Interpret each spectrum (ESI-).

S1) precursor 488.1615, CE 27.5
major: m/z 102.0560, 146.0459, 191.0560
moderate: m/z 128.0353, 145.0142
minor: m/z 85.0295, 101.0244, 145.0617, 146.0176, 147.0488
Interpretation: Fragments with one fitting formula: 128.0353 C5H6NO3-, 102.0560 C4H8NO2-.

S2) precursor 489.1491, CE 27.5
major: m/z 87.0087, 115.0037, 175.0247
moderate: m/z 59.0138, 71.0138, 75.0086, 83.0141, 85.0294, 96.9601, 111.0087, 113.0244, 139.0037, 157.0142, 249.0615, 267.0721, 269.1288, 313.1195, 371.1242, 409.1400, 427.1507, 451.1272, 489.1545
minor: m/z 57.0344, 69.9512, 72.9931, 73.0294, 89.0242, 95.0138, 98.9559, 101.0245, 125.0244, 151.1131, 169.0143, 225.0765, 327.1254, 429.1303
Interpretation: Fragments with one fitting formula: 115.0037 C4H3O4-, 113.0244 C5H5O3-, 111.0087 C5H3O3-, 87.0087 C3H3O3-, 85.0294 C4H5O2-, 83.0141 C4H3O2-, 75.0086 C2H3O3-, 71.0138 C3H3O2-, 59.0138 C2H3O2-.

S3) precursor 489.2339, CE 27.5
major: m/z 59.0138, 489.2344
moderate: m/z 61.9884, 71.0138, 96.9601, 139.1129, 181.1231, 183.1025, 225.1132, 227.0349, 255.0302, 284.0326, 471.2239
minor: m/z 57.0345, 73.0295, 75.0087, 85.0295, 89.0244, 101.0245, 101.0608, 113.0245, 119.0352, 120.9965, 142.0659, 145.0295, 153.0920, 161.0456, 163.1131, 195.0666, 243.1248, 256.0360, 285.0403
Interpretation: Tentative composition C23H37O11-. The call may need more than this one scan.
Peak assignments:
  489.2344 precursor
  471.2239 C23H35O10- (loss of H2O)
  227.0349 C13H7O4-
  225.1132 C12H17O4-
  183.1025 C10H15O3-
  181.1231 C11H17O2-
  145.0295 C9H5O2-
  139.1129 C9H15O-
  113.0245 C5H5O3-
  101.0245 C4H5O3-
  89.0244 C3H5O3-
  85.0295 C4H5O2-
  73.0295 C3H5O2-
  71.0138 C3H3O2-
  59.0138 C2H3O2-

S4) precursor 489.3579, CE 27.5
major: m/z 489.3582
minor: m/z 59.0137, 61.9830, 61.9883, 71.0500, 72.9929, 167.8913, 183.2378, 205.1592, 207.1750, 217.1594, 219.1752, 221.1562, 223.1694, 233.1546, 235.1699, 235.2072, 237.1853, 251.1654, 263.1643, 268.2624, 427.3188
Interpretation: Tentative composition C30H49O5-.

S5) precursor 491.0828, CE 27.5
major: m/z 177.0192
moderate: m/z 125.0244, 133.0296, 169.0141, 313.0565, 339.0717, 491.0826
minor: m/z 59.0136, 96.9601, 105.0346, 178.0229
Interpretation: [M-H]- of C22H20O13; a weak lead is O=C(OCC1OC(Oc2cc3ccc(=O)oc3cc2O)C(O)C(O)C1O)c1cc(O)c(O)c(O)c1 or something close to it. Likely class: Coumarins and derivatives.
Peak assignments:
  491.0826 precursor
  339.0717 C15H15O9-
  313.0565 C13H13O9-
  177.0192 C9H5O4-
  169.0141 C7H5O5-
  133.0296 C8H5O2-
  125.0244 C6H5O3-

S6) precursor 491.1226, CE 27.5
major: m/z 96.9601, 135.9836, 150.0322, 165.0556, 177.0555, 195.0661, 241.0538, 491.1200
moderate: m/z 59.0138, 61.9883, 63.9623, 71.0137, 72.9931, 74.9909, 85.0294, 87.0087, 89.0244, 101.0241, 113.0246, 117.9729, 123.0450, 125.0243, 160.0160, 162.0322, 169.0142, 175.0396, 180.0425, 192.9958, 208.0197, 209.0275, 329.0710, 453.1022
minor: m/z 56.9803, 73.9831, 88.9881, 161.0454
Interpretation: Fragments with one fitting formula: 113.0246 C5H5O3-, 101.0241 C4H5O3-, 89.0244 C3H5O3-, 87.0087 C3H3O3-, 85.0294 C4H5O2-, 72.9931 C2HO3-, 71.0137 C3H3O2-, 59.0138 C2H3O2-. Candidate ion formulas, none certain: C20H27O12S-, score 0.48.

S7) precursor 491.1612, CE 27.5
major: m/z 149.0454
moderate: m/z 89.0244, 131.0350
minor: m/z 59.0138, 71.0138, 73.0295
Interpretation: Fragments with one fitting formula: 89.0244 C3H5O3-. Often a marker: 89.0244 (lactate); isomers are possible. Candidate ion formulas, none certain: C30H23N2O5-, score 0.30.

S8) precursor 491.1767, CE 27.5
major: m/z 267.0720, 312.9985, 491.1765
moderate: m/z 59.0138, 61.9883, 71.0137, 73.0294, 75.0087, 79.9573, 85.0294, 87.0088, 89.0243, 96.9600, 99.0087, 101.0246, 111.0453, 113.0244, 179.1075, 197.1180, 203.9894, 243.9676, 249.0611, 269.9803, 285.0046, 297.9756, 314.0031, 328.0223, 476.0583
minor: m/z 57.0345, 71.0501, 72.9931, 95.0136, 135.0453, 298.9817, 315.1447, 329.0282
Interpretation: The ion is C21H31O13-.
Peak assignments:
  491.1765 precursor
  315.1447 C15H23O7-
  267.0720 C9H15O9-
  197.1180 C11H17O3-
  179.1075 C11H15O2-
  135.0453 C8H7O2-
  113.0244 C5H5O3-
  111.0453 C6H7O2-
  101.0246 C4H5O3-
  99.0087 C4H3O3-
  95.0136 C5H3O2-
  89.0243 C3H5O3-
  87.0088 C3H3O3-
  85.0294 C4H5O2-
  75.0087 C2H3O3-
  73.0294 C3H5O2-
  72.9931 C2HO3-
  71.0501 C4H7O-
  71.0137 C3H3O2-
  59.0138 C2H3O2-
  57.0345 C3H5O-

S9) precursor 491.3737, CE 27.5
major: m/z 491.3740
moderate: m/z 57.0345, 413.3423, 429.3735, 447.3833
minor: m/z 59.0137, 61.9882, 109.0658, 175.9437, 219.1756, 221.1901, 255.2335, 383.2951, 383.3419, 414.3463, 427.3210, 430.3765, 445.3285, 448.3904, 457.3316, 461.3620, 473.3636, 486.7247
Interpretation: Ion C30H51O5-, likely [M-H]- of C30H52O5; structure open.
Possible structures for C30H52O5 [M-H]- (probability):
  CCCCC1(O)C(CC)C2CC(O)CCC2(C)C2CC(O)C3(C)C(C(C)CCC(=O)O)CCC3C21 (8%)
  CCCCCCC1(O)CC2CC(O)CCC2(C)C2CC(O)C3(C)C(C(C)CCC(=O)O)CCC3C21 (7%)
  other (85%)
Peak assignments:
  491.3740 precursor
  473.3636 C30H49O4- (loss of H2O)
  457.3316 C29H45O4- (loss of CH6O)
  429.3735 C29H49O2- (loss of CH2O3)
  413.3423 C28H45O2- (loss of C2H6O3)
  255.2335 C16H31O2-
  219.1756 C15H23O-
  109.0658 C7H9O-
  59.0137 C2H3O2-
  57.0345 C3H5O-

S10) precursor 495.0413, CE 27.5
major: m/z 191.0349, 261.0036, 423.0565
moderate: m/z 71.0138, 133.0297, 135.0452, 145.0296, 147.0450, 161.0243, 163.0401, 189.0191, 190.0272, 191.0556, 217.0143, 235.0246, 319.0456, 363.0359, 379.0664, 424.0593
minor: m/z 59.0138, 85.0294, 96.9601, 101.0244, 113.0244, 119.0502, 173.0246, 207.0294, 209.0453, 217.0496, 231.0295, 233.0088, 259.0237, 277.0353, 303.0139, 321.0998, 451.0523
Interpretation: Ion C20H15O15-, likely [M-H]- of C20H16O15; structure open.
Peak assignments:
  423.0565 C18H15O12- (loss of C2O3)
  363.0359 C16H11O10-
  319.0456 C15H11O8-
  235.0246 C11H7O6-
  191.0349 C10H7O4-
  163.0401 C9H7O3-
  161.0243 C9H5O3-
  147.0450 C9H7O2-
  145.0296 C9H5O2-
  135.0452 C8H7O2-
  133.0297 C8H5O2-
  85.0294 C4H5O2-
  71.0138 C3H3O2-
  59.0138 C2H3O2-

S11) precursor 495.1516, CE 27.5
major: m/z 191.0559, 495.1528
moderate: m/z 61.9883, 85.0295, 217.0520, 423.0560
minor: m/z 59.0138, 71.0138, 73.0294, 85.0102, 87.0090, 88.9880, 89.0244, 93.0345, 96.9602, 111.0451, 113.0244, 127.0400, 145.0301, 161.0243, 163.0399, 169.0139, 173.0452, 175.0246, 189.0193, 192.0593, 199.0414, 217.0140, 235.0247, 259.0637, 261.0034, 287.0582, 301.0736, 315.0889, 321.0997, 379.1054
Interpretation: Fragments with one fitting formula: 93.0345 C6H5O-, 85.0295 C4H5O2-, 71.0138 C3H3O2-, 59.0138 C2H3O2-.

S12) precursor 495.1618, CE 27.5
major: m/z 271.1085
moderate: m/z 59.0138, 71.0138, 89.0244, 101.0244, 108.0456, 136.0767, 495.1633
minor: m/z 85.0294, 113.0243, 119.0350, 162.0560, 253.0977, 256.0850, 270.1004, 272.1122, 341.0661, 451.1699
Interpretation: Ion C22H27N2O11-, likely [M-H]- of C22H28N2O11; structure open.
Peak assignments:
  495.1633 precursor
  271.1085 C15H15N2O3-
  162.0560 C9H8NO2-
  136.0767 C8H10NO-
  108.0456 C6H6NO-
  101.0244 C4H5O3-
  89.0244 C3H5O3-
  71.0138 C3H3O2-
  59.0138 C2H3O2-

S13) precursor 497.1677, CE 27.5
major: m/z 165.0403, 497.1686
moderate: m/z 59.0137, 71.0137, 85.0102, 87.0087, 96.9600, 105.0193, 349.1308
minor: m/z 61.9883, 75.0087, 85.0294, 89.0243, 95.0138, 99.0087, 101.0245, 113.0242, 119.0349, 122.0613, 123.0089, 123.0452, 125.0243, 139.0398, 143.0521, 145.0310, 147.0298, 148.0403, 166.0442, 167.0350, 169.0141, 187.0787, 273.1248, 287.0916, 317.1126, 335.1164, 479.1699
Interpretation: Fragments with one fitting formula: 113.0242 C5H5O3-, 105.0193 C3H5O4-, 101.0245 C4H5O3-, 99.0087 C4H3O3-, 89.0243 C3H5O3-, 87.0087 C3H3O3-, 85.0294 C4H5O2-, 71.0137 C3H3O2-, 59.0137 C2H3O2-.

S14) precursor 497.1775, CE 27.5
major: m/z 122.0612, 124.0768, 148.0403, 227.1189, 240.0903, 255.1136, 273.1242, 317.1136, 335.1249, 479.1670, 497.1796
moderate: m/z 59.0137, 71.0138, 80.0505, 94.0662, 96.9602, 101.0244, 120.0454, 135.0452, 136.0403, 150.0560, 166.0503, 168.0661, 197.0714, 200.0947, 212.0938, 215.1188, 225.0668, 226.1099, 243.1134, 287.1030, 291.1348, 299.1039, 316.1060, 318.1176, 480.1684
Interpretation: Ion C22H29N2O11-, likely [M-H]- of C22H30N2O11; structure open.
Peak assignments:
  497.1796 precursor
  479.1670 C22H27N2O10- (loss of H2O)
  335.1249 C16H19N2O6-
  316.1060 C16H16N2O5-•
  299.1039 C16H15N2O4-
  291.1348 C15H19N2O4-
  273.1242 C15H17N2O3-
  255.1136 C15H15N2O2-
  240.0903 C14H12N2O2-•
  227.1189 C14H15N2O-
  226.1099 C11H16NO4-
  225.0668 C13H9N2O2-
  215.1188 C13H15N2O-
  212.0938 C10H14NO4-
  168.0661 C8H10NO3-
  166.0503 C8H8NO3-
  150.0560 C8H8NO2-
  148.0403 C8H6NO2-
  136.0403 C7H6NO2-
  135.0452 C8H7O2-
  124.0768 C7H10NO-
  122.0612 C7H8NO-
  120.0454 C7H6NO-
  101.0244 C4H5O3-
  94.0662 C6H8N-
  80.0505 C5H6N-
  71.0138 C3H3O2-
  59.0137 C2H3O2-

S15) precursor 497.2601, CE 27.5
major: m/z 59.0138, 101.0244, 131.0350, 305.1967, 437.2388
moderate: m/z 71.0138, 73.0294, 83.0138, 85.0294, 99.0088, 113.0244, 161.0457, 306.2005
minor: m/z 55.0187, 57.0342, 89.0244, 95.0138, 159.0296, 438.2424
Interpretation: Ion C22H41O12-, likely [M+CH3COO]- of C20H38O10; structure open.
Peak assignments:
  437.2388 C20H37O10- (loss of C2H4O2)
  305.1967 C15H29O6-
  161.0457 C6H9O5-
  131.0350 C5H7O4-
  113.0244 C5H5O3-
  101.0244 C4H5O3-
  99.0088 C4H3O3-
  89.0244 C3H5O3-
  85.0294 C4H5O2-
  83.0138 C4H3O2-
  73.0294 C3H5O2-
  71.0138 C3H3O2-
  59.0138 C2H3O2-

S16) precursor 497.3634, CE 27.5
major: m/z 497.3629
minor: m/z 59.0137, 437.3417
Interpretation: The ion is C32H49O4-.
Peak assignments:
  497.3629 precursor
  59.0137 C2H3O2-

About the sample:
Organism listed for the study: Camellia sinensis
Instrument: Q Exactive
Study: Reference metabolome of Camellia sinensis, several tissues, redundant spectra removed
